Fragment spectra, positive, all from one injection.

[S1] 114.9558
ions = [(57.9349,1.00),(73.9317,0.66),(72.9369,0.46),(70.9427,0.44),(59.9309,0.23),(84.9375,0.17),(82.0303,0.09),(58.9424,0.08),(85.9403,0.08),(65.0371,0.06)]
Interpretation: Reads as inorganic or metal-containing ion.

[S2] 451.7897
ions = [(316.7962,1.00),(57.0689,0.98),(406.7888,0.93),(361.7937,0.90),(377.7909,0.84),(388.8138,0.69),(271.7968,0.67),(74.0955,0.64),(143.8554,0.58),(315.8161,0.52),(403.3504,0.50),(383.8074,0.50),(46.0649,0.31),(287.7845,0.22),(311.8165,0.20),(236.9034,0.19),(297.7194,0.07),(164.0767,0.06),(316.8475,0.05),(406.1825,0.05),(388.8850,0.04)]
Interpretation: Neutral losses: C2H2O3 to 377.7909. Small ions: 74.0955 C4H12N+, 57.0689 C4H9+, 46.0649 C2H8N+. Formula: undetermined. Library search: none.

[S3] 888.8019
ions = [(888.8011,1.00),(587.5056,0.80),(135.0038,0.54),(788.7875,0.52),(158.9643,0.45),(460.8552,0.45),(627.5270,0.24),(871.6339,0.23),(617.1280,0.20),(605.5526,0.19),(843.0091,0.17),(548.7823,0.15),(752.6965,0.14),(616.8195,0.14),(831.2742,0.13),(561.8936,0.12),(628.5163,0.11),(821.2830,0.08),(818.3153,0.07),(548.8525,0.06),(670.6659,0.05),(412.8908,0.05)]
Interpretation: Best ion formula, uncertain: C56H106NO6+.

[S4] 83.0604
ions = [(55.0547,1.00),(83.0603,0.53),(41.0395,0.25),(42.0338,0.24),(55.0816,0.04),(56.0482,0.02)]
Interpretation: C4H7N2+; most likely C4H6N2 as [M+H]+. No structure assigned.

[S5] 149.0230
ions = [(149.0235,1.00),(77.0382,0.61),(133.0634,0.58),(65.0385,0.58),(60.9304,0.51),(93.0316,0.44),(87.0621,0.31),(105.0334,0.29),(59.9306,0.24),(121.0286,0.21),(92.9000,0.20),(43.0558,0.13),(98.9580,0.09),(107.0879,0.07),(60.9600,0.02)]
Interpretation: Composition C8H5O3+; not identified further.

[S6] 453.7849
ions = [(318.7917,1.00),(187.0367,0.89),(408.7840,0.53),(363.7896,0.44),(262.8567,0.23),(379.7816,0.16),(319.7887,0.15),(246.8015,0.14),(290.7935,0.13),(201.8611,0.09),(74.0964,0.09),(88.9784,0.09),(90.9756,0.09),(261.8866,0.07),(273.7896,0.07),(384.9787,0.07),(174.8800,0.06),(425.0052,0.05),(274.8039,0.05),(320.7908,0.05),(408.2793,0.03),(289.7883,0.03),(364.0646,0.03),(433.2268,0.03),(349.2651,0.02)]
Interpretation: Reads as inorganic or metal-containing ion.

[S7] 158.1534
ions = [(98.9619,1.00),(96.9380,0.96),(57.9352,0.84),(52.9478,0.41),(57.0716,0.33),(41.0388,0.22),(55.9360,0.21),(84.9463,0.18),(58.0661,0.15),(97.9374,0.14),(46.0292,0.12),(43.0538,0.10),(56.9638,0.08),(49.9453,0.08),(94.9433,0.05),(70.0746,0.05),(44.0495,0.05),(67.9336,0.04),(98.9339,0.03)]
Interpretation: Best ion formula, uncertain: C9H20NO+. The call may need more than this one scan. Much of the strong signal is not assigned to this ion.

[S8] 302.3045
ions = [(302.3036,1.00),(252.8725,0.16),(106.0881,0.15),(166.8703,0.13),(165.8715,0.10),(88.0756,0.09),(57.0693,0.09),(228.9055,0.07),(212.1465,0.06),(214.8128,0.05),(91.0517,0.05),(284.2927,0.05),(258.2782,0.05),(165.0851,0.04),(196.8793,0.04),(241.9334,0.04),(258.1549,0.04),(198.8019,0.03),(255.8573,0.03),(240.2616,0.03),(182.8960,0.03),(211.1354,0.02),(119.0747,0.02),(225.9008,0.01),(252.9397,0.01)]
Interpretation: Best ion formula, uncertain: C18H40NO2+.

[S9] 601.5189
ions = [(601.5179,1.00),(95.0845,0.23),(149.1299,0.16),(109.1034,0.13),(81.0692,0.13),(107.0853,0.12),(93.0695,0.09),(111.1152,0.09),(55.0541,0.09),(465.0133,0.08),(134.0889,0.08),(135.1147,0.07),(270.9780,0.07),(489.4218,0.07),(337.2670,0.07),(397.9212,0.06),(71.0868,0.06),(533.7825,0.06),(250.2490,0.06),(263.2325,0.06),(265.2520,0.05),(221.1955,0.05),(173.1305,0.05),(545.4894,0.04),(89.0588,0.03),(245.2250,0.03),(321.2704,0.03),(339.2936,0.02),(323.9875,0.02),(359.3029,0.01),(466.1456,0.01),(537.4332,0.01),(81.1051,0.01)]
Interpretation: Best ion formula, uncertain: C39H69O4+.

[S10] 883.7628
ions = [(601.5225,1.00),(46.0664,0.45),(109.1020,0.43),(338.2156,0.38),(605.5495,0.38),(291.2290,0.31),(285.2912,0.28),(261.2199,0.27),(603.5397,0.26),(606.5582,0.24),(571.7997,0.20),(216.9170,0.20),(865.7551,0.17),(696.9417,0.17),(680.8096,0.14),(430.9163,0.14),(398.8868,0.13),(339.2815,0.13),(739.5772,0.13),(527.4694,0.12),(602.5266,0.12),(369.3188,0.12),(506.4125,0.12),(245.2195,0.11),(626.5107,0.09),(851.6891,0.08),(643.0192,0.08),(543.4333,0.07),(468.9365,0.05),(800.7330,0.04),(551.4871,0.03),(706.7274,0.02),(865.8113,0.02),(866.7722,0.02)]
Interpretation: Neutral losses: H2O to 865.7551. Small ions: 109.1020 C8H13+. Formula: undetermined. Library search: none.

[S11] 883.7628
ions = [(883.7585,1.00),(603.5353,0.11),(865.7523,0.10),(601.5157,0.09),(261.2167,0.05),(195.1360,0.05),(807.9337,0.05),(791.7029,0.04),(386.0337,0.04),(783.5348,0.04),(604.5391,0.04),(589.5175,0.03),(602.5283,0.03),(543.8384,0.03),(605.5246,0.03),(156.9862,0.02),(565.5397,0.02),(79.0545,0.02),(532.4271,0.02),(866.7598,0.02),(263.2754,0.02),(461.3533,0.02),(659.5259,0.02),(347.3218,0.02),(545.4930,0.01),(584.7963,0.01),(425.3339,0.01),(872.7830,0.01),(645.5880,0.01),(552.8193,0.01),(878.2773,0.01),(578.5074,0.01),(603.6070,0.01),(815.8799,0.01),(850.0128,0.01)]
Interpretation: Neutral losses: H2O to 865.7523. Small ions: 79.0545 C6H7+. Formula: undetermined. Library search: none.

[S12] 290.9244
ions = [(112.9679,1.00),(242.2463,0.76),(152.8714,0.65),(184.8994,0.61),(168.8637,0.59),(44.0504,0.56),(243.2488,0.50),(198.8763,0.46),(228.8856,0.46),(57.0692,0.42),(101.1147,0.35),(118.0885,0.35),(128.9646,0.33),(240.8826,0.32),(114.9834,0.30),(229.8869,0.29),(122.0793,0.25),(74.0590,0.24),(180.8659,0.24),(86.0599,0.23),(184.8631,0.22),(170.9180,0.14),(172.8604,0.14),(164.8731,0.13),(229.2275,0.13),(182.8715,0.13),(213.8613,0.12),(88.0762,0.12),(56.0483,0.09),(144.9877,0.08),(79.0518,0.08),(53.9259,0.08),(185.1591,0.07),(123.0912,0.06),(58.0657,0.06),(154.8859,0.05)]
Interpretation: Small ions: 88.0762 C4H10NO+, 86.0599 C4H8NO+, 74.0590 C3H8NO+, 58.0657 C3H8N+, 57.0692 C4H9+, 56.0483 C3H6N+, 44.0504 C2H6N+. Formula: undetermined. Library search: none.

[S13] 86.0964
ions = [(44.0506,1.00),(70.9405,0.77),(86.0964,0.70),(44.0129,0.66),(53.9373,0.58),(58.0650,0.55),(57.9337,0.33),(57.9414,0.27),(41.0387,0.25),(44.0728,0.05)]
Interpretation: C5H12N+; most likely C5H11N as [M+H]+. No structure assigned.

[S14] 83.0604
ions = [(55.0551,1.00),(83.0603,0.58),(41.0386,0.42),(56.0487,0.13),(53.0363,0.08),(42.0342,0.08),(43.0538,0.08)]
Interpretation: C4H7N2+; most likely C4H6N2 as [M+H]+. No structure assigned.

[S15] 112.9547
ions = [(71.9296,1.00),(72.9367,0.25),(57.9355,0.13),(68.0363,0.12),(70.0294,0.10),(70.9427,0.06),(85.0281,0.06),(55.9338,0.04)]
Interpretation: Reads as inorganic or metal-containing ion.

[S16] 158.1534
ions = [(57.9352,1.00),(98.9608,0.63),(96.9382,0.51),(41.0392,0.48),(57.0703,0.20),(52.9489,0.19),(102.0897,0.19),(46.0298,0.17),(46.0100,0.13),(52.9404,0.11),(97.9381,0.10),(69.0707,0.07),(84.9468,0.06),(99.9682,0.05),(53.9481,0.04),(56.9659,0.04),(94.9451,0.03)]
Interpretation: Best ion formula, uncertain: C9H20NO+. The call may need more than this one scan. Much of the strong signal is not assigned to this ion.

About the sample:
Species: Homo sapiens
Mass spectrometer: 6545 Q-TOF LC/MS
Data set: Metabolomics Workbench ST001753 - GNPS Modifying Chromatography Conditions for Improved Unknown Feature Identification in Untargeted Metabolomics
Keywords: GNPS
MassIVE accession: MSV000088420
